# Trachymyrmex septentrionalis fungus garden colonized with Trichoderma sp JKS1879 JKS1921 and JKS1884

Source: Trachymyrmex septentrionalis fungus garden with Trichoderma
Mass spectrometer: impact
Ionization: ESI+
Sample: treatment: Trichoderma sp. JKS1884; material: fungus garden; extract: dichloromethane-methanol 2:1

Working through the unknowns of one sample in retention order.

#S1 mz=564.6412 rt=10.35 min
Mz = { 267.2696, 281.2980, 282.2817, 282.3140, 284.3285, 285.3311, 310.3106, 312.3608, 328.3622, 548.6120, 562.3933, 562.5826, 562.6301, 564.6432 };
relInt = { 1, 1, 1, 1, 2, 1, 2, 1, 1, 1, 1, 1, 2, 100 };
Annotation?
Ion formula probably C39H82N+. A better scan would help confirm this.

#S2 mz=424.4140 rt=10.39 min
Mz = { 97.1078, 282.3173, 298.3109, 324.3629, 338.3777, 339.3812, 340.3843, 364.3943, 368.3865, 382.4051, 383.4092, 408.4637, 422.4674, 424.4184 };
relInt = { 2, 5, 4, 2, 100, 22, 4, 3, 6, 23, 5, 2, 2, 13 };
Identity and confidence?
Ion formula probably C27H54NO2+.
Peak formulas, by exact mass: 424.4184: C27H54NO2+ precursor; 382.4051: C25H52NO+; 338.3777: C23H48N+; 282.3173: C19H40N+

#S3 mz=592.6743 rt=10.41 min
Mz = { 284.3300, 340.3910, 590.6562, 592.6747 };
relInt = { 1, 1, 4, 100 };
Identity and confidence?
Ion formula probably C41H86N+. A better scan would help confirm this.

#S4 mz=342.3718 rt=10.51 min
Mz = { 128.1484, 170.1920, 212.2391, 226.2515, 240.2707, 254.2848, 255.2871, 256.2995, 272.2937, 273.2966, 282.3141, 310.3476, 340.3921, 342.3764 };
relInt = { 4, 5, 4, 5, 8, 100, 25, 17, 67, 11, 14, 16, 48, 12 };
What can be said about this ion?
Precursor loses CH4O to 310.3476. No formula scored well. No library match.

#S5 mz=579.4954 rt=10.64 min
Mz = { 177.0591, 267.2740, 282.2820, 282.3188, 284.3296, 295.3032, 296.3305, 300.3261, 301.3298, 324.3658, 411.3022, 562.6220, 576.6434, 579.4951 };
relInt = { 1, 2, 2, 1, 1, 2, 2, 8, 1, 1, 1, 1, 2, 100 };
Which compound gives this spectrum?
Ion formula probably C34H68NaO5+. This ion alone may not settle the call.

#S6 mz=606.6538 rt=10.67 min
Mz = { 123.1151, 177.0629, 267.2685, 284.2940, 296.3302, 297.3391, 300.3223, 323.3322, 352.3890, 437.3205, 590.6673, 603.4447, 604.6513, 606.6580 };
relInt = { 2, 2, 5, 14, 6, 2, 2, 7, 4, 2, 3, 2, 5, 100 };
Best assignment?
Ion formula probably C41H84NO+.

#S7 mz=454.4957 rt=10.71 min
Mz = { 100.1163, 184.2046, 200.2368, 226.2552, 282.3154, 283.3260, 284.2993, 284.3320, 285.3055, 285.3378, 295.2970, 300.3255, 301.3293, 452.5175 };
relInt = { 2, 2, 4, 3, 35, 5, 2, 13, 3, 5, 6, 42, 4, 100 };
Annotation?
Ion formula probably C30H64NO+. A better scan would help confirm this.

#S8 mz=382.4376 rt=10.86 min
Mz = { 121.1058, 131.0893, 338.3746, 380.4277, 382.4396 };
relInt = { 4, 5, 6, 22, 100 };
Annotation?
Ion formula probably C26H56N+. A better scan would help confirm this.

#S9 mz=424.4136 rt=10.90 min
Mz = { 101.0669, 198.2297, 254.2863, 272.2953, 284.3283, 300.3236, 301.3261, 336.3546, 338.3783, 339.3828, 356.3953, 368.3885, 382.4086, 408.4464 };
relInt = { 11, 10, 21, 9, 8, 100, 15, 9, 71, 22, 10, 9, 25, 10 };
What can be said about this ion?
Ion formula probably C27H54NO2+. A better scan would help confirm this.

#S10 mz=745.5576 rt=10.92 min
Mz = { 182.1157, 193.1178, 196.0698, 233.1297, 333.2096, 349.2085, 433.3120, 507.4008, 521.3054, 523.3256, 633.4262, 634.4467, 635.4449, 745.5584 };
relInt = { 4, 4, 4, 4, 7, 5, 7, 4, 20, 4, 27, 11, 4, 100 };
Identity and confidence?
No formula scored well. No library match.

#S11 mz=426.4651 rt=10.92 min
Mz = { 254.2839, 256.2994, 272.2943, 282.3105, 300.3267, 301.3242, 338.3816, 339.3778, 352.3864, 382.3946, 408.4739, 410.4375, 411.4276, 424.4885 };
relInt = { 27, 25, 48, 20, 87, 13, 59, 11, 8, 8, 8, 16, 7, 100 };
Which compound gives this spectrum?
Ion formula probably C28H60NO+. A better scan would help confirm this.
Peak formulas, by exact mass: 410.4375: C27H56NO+; 338.3816: C23H48N+; 300.3267: C19H42NO+; 272.2943: C17H38NO+; 256.2994: C17H38N+; 254.2839: C17H36N+

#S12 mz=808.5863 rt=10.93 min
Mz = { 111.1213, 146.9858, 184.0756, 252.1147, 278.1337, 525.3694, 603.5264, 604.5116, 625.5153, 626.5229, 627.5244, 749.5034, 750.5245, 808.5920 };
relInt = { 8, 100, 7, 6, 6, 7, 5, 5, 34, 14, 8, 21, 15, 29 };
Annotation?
Ion formula probably C46H83NO8P+. A better scan would help confirm this.
Peak formulas, by exact mass: 808.5920: C46H83NO8P+ precursor; 750.5245: C43H75O8P+•; 604.5116: C34H71NO5P+; 146.9858: C4H4O4P+

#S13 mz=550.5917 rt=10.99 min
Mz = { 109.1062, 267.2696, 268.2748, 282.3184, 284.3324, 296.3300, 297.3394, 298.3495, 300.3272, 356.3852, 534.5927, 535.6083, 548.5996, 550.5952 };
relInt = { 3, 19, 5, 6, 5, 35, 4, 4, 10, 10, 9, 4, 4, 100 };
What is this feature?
Ion formula probably C37H76NO+. A better scan would help confirm this.

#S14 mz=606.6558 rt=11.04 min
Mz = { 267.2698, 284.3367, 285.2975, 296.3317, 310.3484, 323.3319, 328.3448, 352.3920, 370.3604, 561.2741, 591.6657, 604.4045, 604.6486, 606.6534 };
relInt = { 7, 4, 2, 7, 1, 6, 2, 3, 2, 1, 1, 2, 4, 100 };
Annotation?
Tentative formulas, best first: C41H84NO+ 0.31. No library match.

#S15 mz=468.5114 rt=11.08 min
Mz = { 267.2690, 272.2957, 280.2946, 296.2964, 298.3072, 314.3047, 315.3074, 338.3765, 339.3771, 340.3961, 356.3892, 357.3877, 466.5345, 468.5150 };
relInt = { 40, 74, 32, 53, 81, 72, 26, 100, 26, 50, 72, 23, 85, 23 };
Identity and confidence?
Ion formula C31H66NO+; adduct and structure open. A better scan would help confirm this. Much of the strong signal is not assigned to this ion.
